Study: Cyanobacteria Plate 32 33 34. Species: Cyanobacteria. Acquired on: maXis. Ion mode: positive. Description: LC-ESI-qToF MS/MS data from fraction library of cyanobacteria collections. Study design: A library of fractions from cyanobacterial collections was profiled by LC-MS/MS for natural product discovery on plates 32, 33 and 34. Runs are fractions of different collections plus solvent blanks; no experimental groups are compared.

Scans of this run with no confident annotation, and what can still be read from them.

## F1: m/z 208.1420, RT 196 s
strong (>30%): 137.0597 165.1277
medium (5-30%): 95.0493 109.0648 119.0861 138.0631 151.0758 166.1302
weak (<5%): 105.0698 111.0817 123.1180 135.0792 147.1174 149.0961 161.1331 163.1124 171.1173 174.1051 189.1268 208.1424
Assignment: Ion formula C13H19O2+; adduct and structure open. The selected precursor is its M+1 isotope peak. Estimated probability 0.97.

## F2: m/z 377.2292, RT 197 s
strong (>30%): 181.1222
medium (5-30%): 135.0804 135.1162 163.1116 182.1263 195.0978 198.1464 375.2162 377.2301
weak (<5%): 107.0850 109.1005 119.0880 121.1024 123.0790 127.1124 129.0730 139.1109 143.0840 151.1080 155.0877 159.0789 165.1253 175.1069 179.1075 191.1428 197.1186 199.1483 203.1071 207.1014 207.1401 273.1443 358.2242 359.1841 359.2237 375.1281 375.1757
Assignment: Ion formula probably C20H34NaO5+. This scan alone may not settle the call. Estimated probability 0.59.
Candidates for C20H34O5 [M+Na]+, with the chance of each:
  dinoprost, CCCCCC(O)C=CC1C(O)CC(O)C1CC=CCCCC(=O)O: 0.07
  PGD1, CCCCCC(O)C=CC1C(=O)CC(O)C1CCCCCCC(=O)O: 0.03
  something else: 0.90
Peak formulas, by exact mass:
  m/z 377.2301 C20H34NaO5+ precursor
  m/z 195.0978 C9H16NaO3+ (loss of C11H18O2)
  m/z 191.1428 C13H19O+ (loss of C7H15NaO4)
  m/z 181.1222 C11H17O2+ (loss of C9H17NaO3)
  m/z 165.1253 C9H18NaO+
  m/z 135.1162 C10H15+
  m/z 123.0790 C6H12NaO+

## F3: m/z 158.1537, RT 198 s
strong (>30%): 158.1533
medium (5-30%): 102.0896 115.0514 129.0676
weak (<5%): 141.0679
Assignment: Ion formula C9H20NO+; adduct and structure open. This scan alone may not settle the call.

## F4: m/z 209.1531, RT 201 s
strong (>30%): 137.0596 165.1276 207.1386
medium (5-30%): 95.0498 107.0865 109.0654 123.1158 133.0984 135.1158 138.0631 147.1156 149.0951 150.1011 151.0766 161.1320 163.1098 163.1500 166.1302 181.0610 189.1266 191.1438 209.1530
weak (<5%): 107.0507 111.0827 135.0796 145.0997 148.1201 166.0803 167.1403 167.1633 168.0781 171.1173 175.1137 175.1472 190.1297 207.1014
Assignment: Likely formula C13H20O2 ([M+H]+, ion C13H21O2+). Estimated probability 0.79.
Peak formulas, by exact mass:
  m/z 209.1530 C13H21O2+ precursor
  m/z 191.1438 C13H19O+ (loss of H2O)
  m/z 165.1276 C11H17O+ (loss of C2H4O)
  m/z 161.1320 C12H17+ (loss of CH4O2)
  m/z 149.0951 C10H13O+ (loss of C3H8O)
  m/z 137.0596 C8H9O2+ (loss of C5H12)
  m/z 135.1158 C10H15+ (loss of C3H6O2)
  m/z 123.1158 C9H15+ (loss of C4H6O2)
  m/z 109.0654 C7H9O+ (loss of C6H12O)
  m/z 107.0865 C8H11+ (loss of C5H10O2)
  m/z 95.0498 C6H7O+ (loss of C7H14O)

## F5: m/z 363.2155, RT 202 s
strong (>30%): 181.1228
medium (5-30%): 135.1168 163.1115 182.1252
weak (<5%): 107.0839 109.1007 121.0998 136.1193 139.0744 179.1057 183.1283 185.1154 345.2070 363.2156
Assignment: Ion formula probably C19H32NaO5+. This spectrum alone may not be enough to confirm it. Estimated probability 0.56.
Peak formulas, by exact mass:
  m/z 363.2156 C19H32NaO5+ precursor
  m/z 185.1154 C8H18NaO3+ (loss of C11H14O2)
  m/z 181.1228 C11H17O2+ (loss of C8H15NaO3)
  m/z 139.0744 C8H11O2+
  m/z 135.1168 C10H15+

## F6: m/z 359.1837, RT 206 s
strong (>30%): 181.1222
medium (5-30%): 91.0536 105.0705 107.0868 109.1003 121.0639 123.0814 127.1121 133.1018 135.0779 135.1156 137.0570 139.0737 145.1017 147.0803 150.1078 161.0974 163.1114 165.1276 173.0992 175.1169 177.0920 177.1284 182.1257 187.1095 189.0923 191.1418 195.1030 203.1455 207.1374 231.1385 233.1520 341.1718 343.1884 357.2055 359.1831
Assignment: Ion formula probably C19H28NaO5+. Another ion of the same compound would help confirm this. Estimated probability 0.84.
Peak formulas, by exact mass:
  m/z 359.1831 C19H28NaO5+ precursor
  m/z 341.1718 C19H26NaO4+ (loss of H2O)
  m/z 231.1385 C15H19O2+ (loss of C4H9NaO3)
  m/z 207.1374 C13H19O2+ (loss of C6H9NaO3)
  m/z 187.1095 C11H16NaO+ (loss of C8H12O4)
  m/z 181.1222 C11H17O2+ (loss of C8H11NaO3)
  m/z 177.1284 C12H17O+ (loss of C7H11NaO4)
  m/z 177.0920 C11H13O2+ (loss of C8H15NaO3)
  m/z 165.1276 C11H17O+ (loss of C8H11NaO4)
  m/z 147.0803 C10H11O+
  m/z 139.0737 C6H12NaO2+
  m/z 137.0570 C6H10NaO2+
  m/z 133.1018 C10H13+
  m/z 127.1121 C8H15O+
  m/z 123.0814 C8H11O+
  m/z 121.0639 C8H9O+
  m/z 109.1003 C8H13+
  m/z 105.0705 C8H9+
  m/z 91.0536 C7H7+

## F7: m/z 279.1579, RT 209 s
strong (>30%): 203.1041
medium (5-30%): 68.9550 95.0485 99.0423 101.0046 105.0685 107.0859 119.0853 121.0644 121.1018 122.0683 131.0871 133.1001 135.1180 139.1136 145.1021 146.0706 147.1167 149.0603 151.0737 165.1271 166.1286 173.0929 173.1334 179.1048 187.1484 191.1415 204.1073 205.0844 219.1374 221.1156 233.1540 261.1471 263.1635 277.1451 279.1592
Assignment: Ion formula probably C16H23O4+.

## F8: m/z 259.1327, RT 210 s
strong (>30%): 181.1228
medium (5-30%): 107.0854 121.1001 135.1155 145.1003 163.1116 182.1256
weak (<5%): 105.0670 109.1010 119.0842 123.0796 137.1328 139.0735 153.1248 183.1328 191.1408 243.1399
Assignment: Formula candidates: C16H19O3+ (56% of fragment height). If C16H19O3+: fragments: 109.1010 C8H13+, 107.0854 C8H11+. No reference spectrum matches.

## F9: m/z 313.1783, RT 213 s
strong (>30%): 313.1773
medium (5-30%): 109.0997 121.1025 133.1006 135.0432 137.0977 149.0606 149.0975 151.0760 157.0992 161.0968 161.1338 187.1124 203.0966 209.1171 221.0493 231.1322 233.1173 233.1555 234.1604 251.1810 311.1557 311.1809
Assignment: Ion formula probably C18H26NaO3+. This scan alone may not settle the call. Estimated probability 0.78.
Peak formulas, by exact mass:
  m/z 313.1773 C18H26NaO3+ precursor
  m/z 233.1173 C14H17O3+ (loss of C4H9Na)
  m/z 209.1171 C12H17O3+ (loss of C6H9Na)
  m/z 187.1124 C13H15O+ (loss of C5H11NaO2)
  m/z 161.0968 C11H13O+ (loss of C7H13NaO2)
  m/z 151.0760 C9H11O2+ (loss of C9H15NaO)
  m/z 149.0606 C9H9O2+ (loss of C9H17NaO)
  m/z 135.0432 C8H7O2+ (loss of C10H19NaO)
  m/z 133.1006 C10H13+ (loss of C8H13NaO3)

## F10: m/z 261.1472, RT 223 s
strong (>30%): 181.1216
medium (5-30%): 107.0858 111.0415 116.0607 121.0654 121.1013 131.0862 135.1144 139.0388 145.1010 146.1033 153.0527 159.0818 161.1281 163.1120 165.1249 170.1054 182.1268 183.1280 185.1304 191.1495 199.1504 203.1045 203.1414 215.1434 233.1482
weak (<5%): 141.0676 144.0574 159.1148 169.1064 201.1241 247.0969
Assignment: Low-mass fragments fit 131.0862 C10H11+, 121.0654 C8H9O+, 107.0858 C8H11+. Formula candidates: C16H21O3+ (45% of fragment height). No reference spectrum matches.

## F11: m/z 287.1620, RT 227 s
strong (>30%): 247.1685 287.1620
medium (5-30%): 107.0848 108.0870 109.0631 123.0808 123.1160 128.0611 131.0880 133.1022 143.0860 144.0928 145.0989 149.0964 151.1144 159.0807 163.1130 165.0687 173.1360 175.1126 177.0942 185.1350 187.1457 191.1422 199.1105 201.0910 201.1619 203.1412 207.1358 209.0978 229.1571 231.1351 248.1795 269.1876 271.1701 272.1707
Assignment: Ion formula probably C16H24NaO3+. Estimated probability 0.76.
Peak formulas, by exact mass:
  m/z 287.1620 C16H24NaO3+ precursor
  m/z 247.1685 C16H23O2+ (loss of HNaO)
  m/z 231.1351 C13H20NaO2+ (loss of C3H4O)
  m/z 207.1358 C11H20NaO2+ (loss of C5H4O)
  m/z 203.1412 C12H20NaO+ (loss of C4H4O2)
  m/z 191.1422 C13H19O+ (loss of C3H5NaO2)
  m/z 175.1126 C12H15O+ (loss of C4H9NaO2)
  m/z 159.0807 C11H11O+ (loss of C5H13NaO2)
  m/z 149.0964 C10H13O+ (loss of C6H11NaO2)
  m/z 144.0928 C11H12+•
  m/z 143.0860 C11H11+ (loss of C5H13NaO3)
  m/z 133.1022 C10H13+ (loss of C6H11NaO3)
  m/z 128.0611 C10H8+•
  m/z 123.1160 C9H15+ (loss of C7H9NaO3)
  m/z 123.0808 C8H11O+ (loss of C8H13NaO2)
  m/z 109.0631 C5H10NaO+ (loss of C11H14O2)
  m/z 107.0848 C8H11+ (loss of C8H13NaO3)

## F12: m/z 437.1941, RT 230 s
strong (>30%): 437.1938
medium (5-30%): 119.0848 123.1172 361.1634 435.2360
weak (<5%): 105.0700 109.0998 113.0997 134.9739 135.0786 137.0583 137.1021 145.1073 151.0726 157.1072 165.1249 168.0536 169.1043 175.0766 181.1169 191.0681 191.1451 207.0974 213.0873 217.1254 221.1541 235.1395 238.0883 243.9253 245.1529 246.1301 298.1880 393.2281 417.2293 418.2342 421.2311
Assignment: Ion formula probably C24H30NaO6+. This scan alone may not settle the call.

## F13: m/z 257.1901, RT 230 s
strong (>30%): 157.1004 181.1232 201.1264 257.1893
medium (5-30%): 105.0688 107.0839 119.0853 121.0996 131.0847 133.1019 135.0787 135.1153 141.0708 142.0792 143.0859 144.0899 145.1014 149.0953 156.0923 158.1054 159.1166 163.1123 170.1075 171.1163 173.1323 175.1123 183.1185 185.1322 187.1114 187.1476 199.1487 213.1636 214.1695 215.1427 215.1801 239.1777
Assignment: Ion formula C18H25O+; adduct and structure open. Estimated probability 0.91.
Peak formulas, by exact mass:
  m/z 257.1893 C18H25O+ precursor
  m/z 239.1777 C18H23+ (loss of H2O)
  m/z 215.1801 C16H23+ (loss of C2H2O)
  m/z 215.1427 C15H19O+ (loss of C3H6)
  m/z 213.1636 C16H21+ (loss of C2H4O)
  m/z 201.1264 C14H17O+ (loss of C4H8)
  m/z 199.1487 C15H19+ (loss of C3H6O)
  m/z 187.1476 C14H19+ (loss of C4H6O)
  m/z 187.1114 C13H15O+ (loss of C5H10)
  m/z 185.1322 C14H17+ (loss of C4H8O)
  m/z 175.1123 C12H15O+ (loss of C6H10)
  m/z 173.1323 C13H17+ (loss of C5H8O)
  m/z 171.1163 C13H15+ (loss of C5H10O)
  m/z 159.1166 C12H15+ (loss of C6H10O)
  m/z 157.1004 C12H13+ (loss of C6H12O)
  m/z 156.0923 C12H12+•
  m/z 149.0953 C10H13O+ (loss of C8H12)
  m/z 143.0859 C11H11+ (loss of C7H14O)
  m/z 141.0708 C11H9+ (loss of C7H16O)
  m/z 133.1019 C10H13+ (loss of C8H12O)
  m/z 131.0847 C10H11+ (loss of C8H14O)
  m/z 119.0853 C9H11+ (loss of C9H14O)
  m/z 105.0688 C8H9+ (loss of C10H16O)

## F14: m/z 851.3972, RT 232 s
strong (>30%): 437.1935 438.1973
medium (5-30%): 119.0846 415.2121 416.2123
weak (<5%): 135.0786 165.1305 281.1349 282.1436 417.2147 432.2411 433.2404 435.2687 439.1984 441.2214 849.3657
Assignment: Ion formula probably C48H60NaO12+. This scan alone may not settle the call. Estimated probability 0.72.
Peak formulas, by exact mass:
  m/z 415.2121 C24H31O6+
  m/z 119.0846 C9H11+

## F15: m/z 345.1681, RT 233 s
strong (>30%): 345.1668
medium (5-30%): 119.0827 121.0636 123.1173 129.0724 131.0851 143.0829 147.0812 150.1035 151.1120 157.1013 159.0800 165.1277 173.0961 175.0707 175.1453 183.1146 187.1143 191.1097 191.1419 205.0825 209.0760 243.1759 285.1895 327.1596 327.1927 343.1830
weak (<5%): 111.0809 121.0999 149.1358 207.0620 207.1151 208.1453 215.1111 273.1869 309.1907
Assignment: Ion formula probably C20H25O5+. This spectrum alone may not be enough to confirm it.

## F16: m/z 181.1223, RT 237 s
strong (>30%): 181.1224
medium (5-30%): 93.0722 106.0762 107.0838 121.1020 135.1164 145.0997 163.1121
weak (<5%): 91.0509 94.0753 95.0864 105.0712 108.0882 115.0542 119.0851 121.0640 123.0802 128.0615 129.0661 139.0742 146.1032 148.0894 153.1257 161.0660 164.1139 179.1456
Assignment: Likely formula C11H16O2 ([M+H]+, ion C11H17O2+).
